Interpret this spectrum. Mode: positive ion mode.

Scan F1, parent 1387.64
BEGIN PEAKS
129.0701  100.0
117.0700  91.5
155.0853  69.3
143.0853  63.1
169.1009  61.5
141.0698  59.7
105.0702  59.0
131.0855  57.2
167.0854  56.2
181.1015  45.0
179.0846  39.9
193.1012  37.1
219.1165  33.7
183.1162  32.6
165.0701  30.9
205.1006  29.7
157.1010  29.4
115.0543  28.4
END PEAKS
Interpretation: Small ions: 169.1009 C13H13+, 165.0701 C13H9+, 157.1010 C12H13+, 155.0853 C12H11+, 143.0853 C11H11+, 141.0698 C11H9+, 131.0855 C10H11+, 129.0701 C10H9+, 117.0700 C9H9+, 115.0543 C9H7+, 105.0702 C8H9+. No formula scored well. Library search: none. Observed at 464 s.

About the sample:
Organisms in the study include: Homo sapiens, Felis catus
MS platform: qExactive
Extract: 70% methanol swab extract
Method: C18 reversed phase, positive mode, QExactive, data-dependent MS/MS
Title: Fermentation Festival Samples GNPS
Repository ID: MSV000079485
